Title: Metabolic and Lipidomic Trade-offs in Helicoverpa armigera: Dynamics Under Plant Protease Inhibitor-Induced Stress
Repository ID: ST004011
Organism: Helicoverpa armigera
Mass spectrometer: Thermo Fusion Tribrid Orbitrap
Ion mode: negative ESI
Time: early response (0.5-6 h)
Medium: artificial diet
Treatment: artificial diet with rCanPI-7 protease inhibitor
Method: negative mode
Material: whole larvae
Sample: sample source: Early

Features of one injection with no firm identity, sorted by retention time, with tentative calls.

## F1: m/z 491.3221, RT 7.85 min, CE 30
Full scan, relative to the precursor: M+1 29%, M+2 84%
strong (>30%): 491.3202 [C29H47O4S- (precursor)]
medium (5-30%): 96.9599 [HO4S-]
weak (<5%): 449.7404 280.1324 169.1510 153.1488 113.0111 96.1352
Call: [M-H]- of C29H48O4S; probably CCC(C=CC(C)C1CCC2C3CC=C4CC(OS(=O)(=O)O)CCC4(C)C3CCC12C)C(C)C or a near isomer. Class: Steroids and steroid derivatives. A better scan would help confirm this.
Chance of each structure for C29H48O4S [M-H]-: CCC(C=CC(C)C1CCC2C3CC=C4CC(OS(=O)(=O)O)CCC4(C)C3CCC12C)C(C)C: 24% | Hymenosulfate, CC(=CC(C)C1CCC2C3CC=C4CC(OS(=O)(=O)O)CCC4(C)C3CCC12C)C(C)C(C)C: 10% | C=C(C)C(C)C(C)CC(C)C1CCC2C3CC=C4CC(OS(=O)(=O)O)CCC4(C)C3CCC12C: 9% | CC(C)C(CCC(C)C1CCC2C3CC=C4C5CC5(C)CCC4(C)C3CCC12C)OS(=O)(=O)O: 5% | not listed: 52%

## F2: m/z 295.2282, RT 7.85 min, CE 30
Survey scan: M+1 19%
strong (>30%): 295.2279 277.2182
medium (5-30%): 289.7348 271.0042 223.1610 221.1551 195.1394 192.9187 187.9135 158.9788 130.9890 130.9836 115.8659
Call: Composition C18H31O3-; not identified further. Possibly formed in the source.

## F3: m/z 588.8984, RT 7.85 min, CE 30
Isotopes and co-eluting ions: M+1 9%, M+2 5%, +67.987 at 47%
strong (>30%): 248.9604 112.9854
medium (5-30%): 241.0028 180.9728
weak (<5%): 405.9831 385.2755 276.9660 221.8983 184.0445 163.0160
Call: Reads as inorganic or metal-containing ion.

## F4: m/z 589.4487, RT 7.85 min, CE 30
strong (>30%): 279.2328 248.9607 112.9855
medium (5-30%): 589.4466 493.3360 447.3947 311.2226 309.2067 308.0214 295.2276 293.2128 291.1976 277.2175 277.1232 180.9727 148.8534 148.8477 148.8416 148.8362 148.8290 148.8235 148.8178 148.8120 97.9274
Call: Ion formula probably C36H61O6-. Much of the strong signal is not assigned to this ion. The spectrum may be mixed.

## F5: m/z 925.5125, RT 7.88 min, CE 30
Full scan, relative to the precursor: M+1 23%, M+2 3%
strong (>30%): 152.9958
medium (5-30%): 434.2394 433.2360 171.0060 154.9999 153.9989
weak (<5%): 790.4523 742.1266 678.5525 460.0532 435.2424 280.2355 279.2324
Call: DLCL 36:4, CCCCCC=CC=CCCCCCCCCC(=O)OCC(O)COP(=O)(O)OCC(O)COP(=O)(O)OCC(O)COC(=O)CCCCCCCCC=CC=CCCCCC or a close isomer (C45H82O15P2, [M-H]-). Class: Glycerophospholipids. The selected precursor is its M+2 isotope peak.

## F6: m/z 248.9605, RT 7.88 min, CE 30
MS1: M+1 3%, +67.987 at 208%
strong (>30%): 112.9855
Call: Reads as inorganic or metal-containing ion.

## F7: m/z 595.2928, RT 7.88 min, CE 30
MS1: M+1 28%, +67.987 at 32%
strong (>30%): 527.3046
medium (5-30%): 311.2961 [C20H39O2-] 148.8502 148.8416 148.8330 148.8243
weak (<5%): 527.2597 148.8169
Call: Ion C29H48NaO9S-, likely [M-H+HCOONa]- of C28H48O7S; structure open. This ion alone may not settle the call.

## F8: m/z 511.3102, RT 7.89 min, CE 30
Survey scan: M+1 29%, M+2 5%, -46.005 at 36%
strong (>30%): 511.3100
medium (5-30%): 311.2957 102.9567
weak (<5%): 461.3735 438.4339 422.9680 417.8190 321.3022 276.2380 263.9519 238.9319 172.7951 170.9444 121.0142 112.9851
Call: Composition C28H47O6S-; not identified further. This ion alone may not settle the call.
